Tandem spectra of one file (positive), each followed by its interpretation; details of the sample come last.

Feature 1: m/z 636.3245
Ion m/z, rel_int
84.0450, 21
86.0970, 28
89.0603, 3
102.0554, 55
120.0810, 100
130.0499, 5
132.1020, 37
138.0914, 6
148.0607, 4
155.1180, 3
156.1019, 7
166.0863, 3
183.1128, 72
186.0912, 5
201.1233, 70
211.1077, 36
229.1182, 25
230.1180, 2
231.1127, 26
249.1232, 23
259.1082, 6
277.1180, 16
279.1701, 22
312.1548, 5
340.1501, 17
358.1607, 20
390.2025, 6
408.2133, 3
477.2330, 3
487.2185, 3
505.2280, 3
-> By mass alone: 156.1019 C8H14NO2+, 138.0914 C8H12NO+, 132.1020 C6H14NO2+, 120.0810 C8H10N+, 102.0554 C4H8NO2+, 86.0970 C5H12N+, 84.0450 C4H6NO+. Possible markers: 120.0810 (phenylalanine immonium), 86.0970 (leucine or isoleucine immonium), 84.0450 (glutamate or glutamine fragment). RT = 5.3 min

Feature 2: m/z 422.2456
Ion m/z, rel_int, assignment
79.0549, 3, 
81.0706, 2, 
91.0547, 6, C7H7+
93.0704, 3, 
95.0860, 3, 
97.0652, 3, 
105.0703, 2, 
107.0860, 3, 
111.0808, 2, 
117.0701, 2, 
119.0857, 6, C9H11+
123.0807, 2, 
131.0856, 3, 
145.1012, 2, 
159.1168, 3, 
227.1269, 3, 
245.1376, 2, 
354.2428, 7, C23H32NO2+ (loss of CH5ClO)
386.1654, 10, 
387.2074, 4, 
390.2196, 100, C23H33ClNO2+ (loss of CH4O)
422.2474, 24, C24H37ClNO3+ precursor
-> Best ion formula, uncertain: C24H37ClNO3+. RT = 7.6 min

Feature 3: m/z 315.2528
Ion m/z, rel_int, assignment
79.0549, 15, C6H7+
81.0705, 48, C6H9+
83.0861, 7, C6H11+
85.0654, 8, C5H9O+
91.0547, 19, C7H7+
93.0704, 26, C7H9+
95.0860, 100, C7H11+
97.0652, 10, C6H9O+
99.0808, 16, C6H11O+
105.0702, 15, C8H9+
107.0859, 26, C8H11+
109.0652, 9, C7H9O+
109.1015, 22, C8H13+
111.0807, 8, C7H11O+
113.0964, 47, C7H13O+
119.0857, 16, C9H11+
121.1014, 29, 
123.0807, 12, 
123.1170, 10, C9H15+
125.0963, 9, C8H13O+
131.0856, 10, C10H11+
133.1012, 25, 
135.0806, 7, C9H11O+
135.1169, 15, 
137.0962, 7, 
139.1117, 10, C9H15O+
145.1012, 11, C11H13+
147.1168, 16, 
148.0756, 7, 
149.1325, 8, C11H17+
159.1169, 10, C12H15+
161.1325, 9, C12H17+
167.1046, 7, 
173.1325, 10, C13H17+
283.1443, 6, 
297.1850, 6, 
-> Likely formula C18H34O4 ([M+H]+, ion C18H35O4+). RT = 7.8 min

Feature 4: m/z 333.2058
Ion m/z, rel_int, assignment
81.0705, 21, C6H9+
93.0704, 20, C7H9+
95.0496, 38, C6H7O+
95.0861, 31, C7H11+
97.0653, 18, C6H9O+
105.0702, 16, C8H9+
107.0859, 35, C8H11+
109.0652, 28, C7H9O+
109.1015, 35, C8H13+
111.0444, 60, C6H7O2+
119.0858, 33, C9H11+
121.1014, 30, 
123.0807, 35, 
131.0856, 15, C10H11+
133.1012, 22, 
135.0805, 21, C9H11O+
137.0961, 23, 
145.1011, 20, C11H13+
147.0804, 17, C10H11O+
147.1170, 12, 
149.0960, 22, C10H13O+
157.1012, 13, C12H13+
159.0804, 18, C11H11O+
159.1168, 20, C12H15+
161.0961, 56, C11H13O+
163.1118, 15, C11H15O+
165.1273, 16, C11H17O+
171.1167, 13, C13H15+
177.0909, 20, C11H13O2+
205.0858, 34, C12H13O3+
215.1436, 14, C15H19O+
259.1327, 27, C16H19O3+ (loss of C4H10O)
297.1852, 17, C20H25O2+ (loss of 2 H2O)
315.1584, 16, 
315.1947, 100, 
333.2056, 67, C20H29O4+ precursor
-> Likely formula C20H28O4 ([M+H]+, ion C20H29O4+). RT = 8.0 min

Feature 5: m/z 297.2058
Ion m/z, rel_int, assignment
81.0705, 23, C6H9+
83.0861, 16, C6H11+
85.0653, 17, C5H9O+
93.0704, 19, C7H9+
95.0860, 65, C7H11+
97.0652, 18, C6H9O+
107.0858, 36, C8H11+
109.0650, 14, C7H9O+
109.1015, 61, C8H13+
111.0807, 19, C7H11O+
113.0599, 13, C6H9O2+
119.0857, 28, C9H11+
121.1013, 36, 
123.0806, 41, 
123.1170, 25, C9H15+
125.0962, 24, C8H13O+
133.1012, 22, 
135.1168, 49, 
137.0960, 15, 
141.0908, 12, C8H13O2+
145.1012, 13, C11H13+
147.1168, 12, 
149.1324, 15, C11H17+
159.1166, 16, C12H15+
161.1324, 14, C12H17+
163.1116, 17, C11H15O+
173.1323, 11, 
175.1480, 28, C13H19+
191.1793, 20, C14H23+
233.1898, 12, C16H25O+ (loss of CH2O2 + H2O)
237.1846, 15, C15H25O2+ (loss of C2H4O2)
243.1748, 12, C17H23O+ (loss of 3 H2O)
251.2008, 20, C16H27O2+ (loss of CH2O2)
261.1453, 100, 
261.1841, 28, 
279.1946, 27, 
-> Composition C17H29O4+; not identified further. RT = 9.0 min

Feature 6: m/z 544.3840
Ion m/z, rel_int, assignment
81.0704, 24, C6H9+
83.0861, 13, C6H11+
91.0548, 12, C7H7+
93.0704, 22, C7H9+
95.0860, 48, C7H11+
97.0652, 31, C6H9O+
99.0445, 14, C5H7O2+
101.0602, 14, C5H9O2+
105.0703, 18, C8H9+
107.0859, 28, C8H11+
109.0651, 23, C7H9O+
109.1015, 43, C8H13+
111.0808, 18, C7H11O+
113.0601, 16, C6H9O2+
119.0858, 44, C9H11+
121.1014, 27, 
123.0807, 71, 
123.1170, 20, C9H15+
125.0961, 13, C8H13O+
133.1012, 23, 
135.0806, 13, C9H11O+
135.1168, 18, 
137.0962, 38, 
139.0754, 14, C8H11O2+
141.0910, 52, C8H13O2+
145.1013, 12, C11H13+
147.0805, 19, C10H11O+
147.1168, 16, 
149.1326, 14, C11H17+
153.0910, 12, C9H13O2+
159.1169, 13, C12H15+
165.0911, 43, C10H13O2+
183.1017, 67, C10H15O3+
201.1121, 100, C10H17O4+
225.1118, 19, C12H17O4+
243.1222, 18, C12H19O5+
-> Likely formula C29H50O8 ([M+NH4]+, ion C29H54NO8+). RT = 10.2 min

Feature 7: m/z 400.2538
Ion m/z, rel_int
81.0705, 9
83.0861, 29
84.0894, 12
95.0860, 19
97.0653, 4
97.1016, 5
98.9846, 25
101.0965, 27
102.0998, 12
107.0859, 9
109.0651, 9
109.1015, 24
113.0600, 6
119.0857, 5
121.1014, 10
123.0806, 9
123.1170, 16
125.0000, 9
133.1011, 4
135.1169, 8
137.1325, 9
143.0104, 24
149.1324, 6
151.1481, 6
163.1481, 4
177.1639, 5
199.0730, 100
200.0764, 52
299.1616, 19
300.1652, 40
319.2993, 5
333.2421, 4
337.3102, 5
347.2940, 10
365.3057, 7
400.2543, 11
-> [M+H]+ of C18H39O7P, probably Tri(butoxyethyl)phosphate, CCCCOCCOP(=O)(OCCOCCCC)OCCOCCCC. Class: Organic phosphoric acids and derivatives. The selected precursor is its M+1 isotope peak. RT = 10.4 min

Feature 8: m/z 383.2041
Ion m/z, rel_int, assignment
81.0705, 5, C6H9+
83.0862, 3, C6H11+
85.0654, 2, C5H9O+
93.0704, 3, C7H9+
95.0860, 11, C7H11+
97.0653, 3, C6H9O+
97.1017, 3, C7H13+
99.0809, 2, C6H11O+
105.0703, 2, C8H9+
107.0859, 6, C8H11+
109.0651, 3, C7H9O+
109.1015, 12, C8H13+
111.0807, 3, C7H11O+
119.0858, 4, C9H11+
121.1014, 7, 
123.0807, 7, 
123.1170, 6, C9H15+
125.0963, 2, C8H13O+
133.1013, 3, 
135.1170, 4, 
137.0962, 3, 
137.1326, 4, C10H17+
147.1169, 3, 
149.1326, 3, C11H17+
151.1480, 2, C11H19+
159.1169, 2, C12H15+
161.1326, 2, C12H17+
163.1481, 3, C12H19+
173.1326, 2, C13H17+
177.1640, 2, C13H21+
189.1274, 2, C13H17O+
267.1202, 5, C12H20NaO5+
281.1357, 3, C13H22NaO5+
327.1412, 10, C14H24NaO7+ (loss of C4H8)
347.2946, 2, 
383.2041, 100, C18H32NaO7+ precursor
-> Tentatively Tributyl citrate, CCCCOC(=O)CC(O)(CC(=O)OCCCC)C(=O)OCCCC or a related isomer (C18H32O7, [M+Na]+). RT = 10.5 min.
Ranked candidates for C18H32O7 [M+Na]+: Tributyl citrate, CCCCOC(=O)CC(O)(CC(=O)OCCCC)C(=O)OCCCC (36%) | tris(2-methylpropyl) 2-hydroxypropane-1,2,3-tricarboxylate, CC(C)COC(=O)CC(O)(CC(=O)OCC(C)C)C(=O)OCC(C)C (4%) | other (60%)

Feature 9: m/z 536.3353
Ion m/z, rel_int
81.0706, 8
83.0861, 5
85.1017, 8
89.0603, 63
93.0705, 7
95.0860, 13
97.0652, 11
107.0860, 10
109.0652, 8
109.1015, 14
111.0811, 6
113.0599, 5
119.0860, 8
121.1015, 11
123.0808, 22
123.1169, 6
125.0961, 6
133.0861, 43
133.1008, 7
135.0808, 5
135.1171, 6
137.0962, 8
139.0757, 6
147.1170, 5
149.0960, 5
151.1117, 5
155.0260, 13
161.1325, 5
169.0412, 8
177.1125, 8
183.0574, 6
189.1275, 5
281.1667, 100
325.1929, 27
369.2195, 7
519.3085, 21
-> By mass alone: 151.1117 C10H15O+, 149.0960 C10H13O+, 139.0757 C8H11O2+, 125.0961 C8H13O+, 123.1169 C9H15+, 119.0860 C9H11+, 113.0599 C6H9O2+, 111.0811 C7H11O+, 109.1015 C8H13+, 109.0652 C7H9O+, 107.0860 C8H11+, 97.0652 C6H9O+, 95.0860 C7H11+, 89.0603 C4H9O2+, 85.1017 C6H13+. Possible markers: 89.0603 (polyethylene glycol unit). Ranked ion formulas (unconfirmed): C26H51NO8P+, score 0.44. RT = 10.8 min

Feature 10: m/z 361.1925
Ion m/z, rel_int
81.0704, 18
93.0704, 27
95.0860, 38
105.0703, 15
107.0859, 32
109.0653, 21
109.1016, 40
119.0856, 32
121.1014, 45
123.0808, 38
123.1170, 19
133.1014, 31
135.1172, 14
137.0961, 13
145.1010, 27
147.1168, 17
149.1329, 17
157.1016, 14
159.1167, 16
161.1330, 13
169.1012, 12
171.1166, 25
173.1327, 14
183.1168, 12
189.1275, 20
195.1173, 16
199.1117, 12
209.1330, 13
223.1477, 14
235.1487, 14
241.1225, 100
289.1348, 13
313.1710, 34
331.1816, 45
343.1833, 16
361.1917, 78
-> Losses from the precursor: H2O to 343.1833, CH2O to 331.1816. By mass alone: 173.1327 C13H17+, 171.1166 C13H15+, 169.1012 C13H13+, 161.1330 C12H17+, 159.1167 C12H15+, 157.1016 C12H13+, 149.1329 C11H17+, 145.1010 C11H13+, 123.1170 C9H15+, 119.0856 C9H11+, 109.1016 C8H13+, 109.0653 C7H9O+, 107.0859 C8H11+, 105.0703 C8H9+, 95.0860 C7H11+, 93.0704 C7H9+, 81.0704 C6H9+. Ranked ion formulas (unconfirmed): C21H30O3P+, score 0.44; C20H26FN2O3+, score 0.26. RT = 11.2 min

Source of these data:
Source given for the study: environmental samples
Instrument: Q Exactive
Extract: PPL solid-phase extraction
Material: seawater dissolved organic matter
Dataset: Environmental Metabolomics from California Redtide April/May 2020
